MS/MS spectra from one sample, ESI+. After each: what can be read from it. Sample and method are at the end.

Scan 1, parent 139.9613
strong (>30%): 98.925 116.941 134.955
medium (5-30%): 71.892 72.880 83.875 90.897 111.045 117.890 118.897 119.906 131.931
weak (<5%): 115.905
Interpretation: Likely inorganic or metal-containing ion. Eluted at 586 s.

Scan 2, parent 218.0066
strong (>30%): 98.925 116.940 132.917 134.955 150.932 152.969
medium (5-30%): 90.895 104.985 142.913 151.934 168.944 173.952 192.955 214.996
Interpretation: Likely inorganic or metal-containing ion. Eluted at 582 s.

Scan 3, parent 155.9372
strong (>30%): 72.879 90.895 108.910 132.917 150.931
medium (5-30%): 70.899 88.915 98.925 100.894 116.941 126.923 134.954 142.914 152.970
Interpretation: Likely inorganic or metal-containing ion. Eluted at 597 s.

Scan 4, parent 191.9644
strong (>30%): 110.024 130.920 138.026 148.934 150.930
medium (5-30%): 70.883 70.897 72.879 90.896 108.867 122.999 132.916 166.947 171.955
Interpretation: Likely inorganic or metal-containing ion. Eluted at 598 s.

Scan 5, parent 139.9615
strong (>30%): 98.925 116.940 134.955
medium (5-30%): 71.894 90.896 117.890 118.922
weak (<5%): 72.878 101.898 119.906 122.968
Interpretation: Likely inorganic or metal-containing ion. Eluted at 581 s.

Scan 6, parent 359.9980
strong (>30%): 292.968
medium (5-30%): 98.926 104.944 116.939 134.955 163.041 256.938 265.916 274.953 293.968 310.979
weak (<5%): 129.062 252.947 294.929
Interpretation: Likely inorganic or metal-containing ion. Eluted at 590 s.

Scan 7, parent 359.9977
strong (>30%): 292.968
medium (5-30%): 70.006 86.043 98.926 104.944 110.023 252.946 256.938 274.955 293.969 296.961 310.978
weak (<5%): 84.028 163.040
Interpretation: Likely inorganic or metal-containing ion. Eluted at 592 s.

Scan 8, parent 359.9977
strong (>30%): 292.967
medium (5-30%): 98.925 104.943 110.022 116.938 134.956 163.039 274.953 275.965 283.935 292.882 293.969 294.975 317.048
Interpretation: Likely inorganic or metal-containing ion. Eluted at 596 s.

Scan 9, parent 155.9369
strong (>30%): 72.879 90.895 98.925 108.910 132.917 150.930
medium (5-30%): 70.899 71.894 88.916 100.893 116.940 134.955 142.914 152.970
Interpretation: Likely inorganic or metal-containing ion. Eluted at 584 s.

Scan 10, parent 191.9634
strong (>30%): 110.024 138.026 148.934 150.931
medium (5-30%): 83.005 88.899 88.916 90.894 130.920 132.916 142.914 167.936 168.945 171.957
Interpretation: Likely inorganic or metal-containing ion. Eluted at 599 s.

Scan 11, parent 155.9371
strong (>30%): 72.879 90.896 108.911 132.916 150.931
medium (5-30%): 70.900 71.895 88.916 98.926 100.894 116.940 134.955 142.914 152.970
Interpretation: Likely inorganic or metal-containing ion. Eluted at 582 s.

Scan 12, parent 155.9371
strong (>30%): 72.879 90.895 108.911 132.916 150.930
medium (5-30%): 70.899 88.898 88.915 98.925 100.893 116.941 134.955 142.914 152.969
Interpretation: Likely inorganic or metal-containing ion. Eluted at 591 s.

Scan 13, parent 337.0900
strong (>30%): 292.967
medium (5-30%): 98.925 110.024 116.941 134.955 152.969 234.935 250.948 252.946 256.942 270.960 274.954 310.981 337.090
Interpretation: Likely metal adduct ion. Eluted at 581 s.

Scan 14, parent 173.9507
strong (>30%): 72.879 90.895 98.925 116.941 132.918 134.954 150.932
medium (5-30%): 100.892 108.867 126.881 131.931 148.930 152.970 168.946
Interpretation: Likely inorganic or metal-containing ion. Eluted at 587 s.

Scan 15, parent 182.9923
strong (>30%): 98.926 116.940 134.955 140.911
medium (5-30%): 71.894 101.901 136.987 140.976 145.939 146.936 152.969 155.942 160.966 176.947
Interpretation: Likely inorganic or metal-containing ion. Eluted at 593 s.

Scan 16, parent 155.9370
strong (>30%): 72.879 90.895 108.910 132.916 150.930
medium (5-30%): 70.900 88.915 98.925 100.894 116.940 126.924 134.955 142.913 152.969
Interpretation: Likely inorganic or metal-containing ion. Eluted at 589 s.

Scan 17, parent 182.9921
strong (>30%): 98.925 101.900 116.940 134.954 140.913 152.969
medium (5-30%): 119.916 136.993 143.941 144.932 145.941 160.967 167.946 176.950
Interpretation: Likely inorganic or metal-containing ion. Eluted at 591 s.

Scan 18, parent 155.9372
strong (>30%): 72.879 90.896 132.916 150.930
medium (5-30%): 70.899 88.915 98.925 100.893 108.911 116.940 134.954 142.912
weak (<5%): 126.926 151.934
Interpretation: Likely inorganic or metal-containing ion. Eluted at 593 s.

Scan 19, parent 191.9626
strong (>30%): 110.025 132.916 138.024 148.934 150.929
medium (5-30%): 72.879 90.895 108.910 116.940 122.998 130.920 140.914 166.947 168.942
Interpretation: Likely inorganic or metal-containing ion. Eluted at 601 s.

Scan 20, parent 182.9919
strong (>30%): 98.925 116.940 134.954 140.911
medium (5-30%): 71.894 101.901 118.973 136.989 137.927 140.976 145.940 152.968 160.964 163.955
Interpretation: Likely inorganic or metal-containing ion. Eluted at 590 s.

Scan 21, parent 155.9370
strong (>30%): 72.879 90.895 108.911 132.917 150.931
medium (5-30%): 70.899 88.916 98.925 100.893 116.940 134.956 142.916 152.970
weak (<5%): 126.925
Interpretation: Likely inorganic or metal-containing ion. Eluted at 595 s.

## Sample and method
MS platform: impact HD
Study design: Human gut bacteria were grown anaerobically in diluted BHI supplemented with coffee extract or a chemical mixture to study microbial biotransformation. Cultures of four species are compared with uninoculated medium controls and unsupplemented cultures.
Sample: run type: blank
Data set: Human Gut Bacteria Pilot Biotransformation
Accession: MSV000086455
